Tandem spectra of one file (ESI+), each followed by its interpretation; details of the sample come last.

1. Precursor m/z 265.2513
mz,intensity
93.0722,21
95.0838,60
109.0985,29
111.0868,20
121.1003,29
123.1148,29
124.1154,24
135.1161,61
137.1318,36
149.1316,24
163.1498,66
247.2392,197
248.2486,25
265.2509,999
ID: The ion is C18H33O+. Possibly formed in the source. Eluted at 7.8 min.

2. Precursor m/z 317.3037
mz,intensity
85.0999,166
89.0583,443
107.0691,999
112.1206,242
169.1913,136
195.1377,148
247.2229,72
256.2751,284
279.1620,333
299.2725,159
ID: Ion formula probably C19H41O3+. Confidence 0.52. Eluted at 7.8 min.
Peaks:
  107.0691 C4H11O3+
  85.0999 C6H13+
Ranked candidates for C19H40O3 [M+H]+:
  2-methoxy-3-pentadecoxypropan-1-ol, CCCCCCCCCCCCCCCOCC(CO)OC 0.20
  2-(2-pentadecoxyethoxy)ethanol, CCCCCCCCCCCCCCCOCCOCCO 0.03
  none of these 0.77

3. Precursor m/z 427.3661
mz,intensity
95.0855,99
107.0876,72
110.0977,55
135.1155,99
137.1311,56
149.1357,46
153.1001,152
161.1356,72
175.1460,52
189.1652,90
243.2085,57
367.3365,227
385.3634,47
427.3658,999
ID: Ion formula probably C28H47N2O+. This scan alone may not settle the call. Eluted at 7.8 min.

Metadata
Source: Homo sapiens
Mass spectrometer: maXis
Study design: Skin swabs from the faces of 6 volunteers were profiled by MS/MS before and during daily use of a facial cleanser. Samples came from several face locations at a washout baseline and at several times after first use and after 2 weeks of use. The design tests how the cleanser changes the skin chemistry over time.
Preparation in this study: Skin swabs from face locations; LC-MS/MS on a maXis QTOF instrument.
Sample: material: facial skin swab; treatment: Colgate facial cleanser; time: day 14, 84 hours after use
Data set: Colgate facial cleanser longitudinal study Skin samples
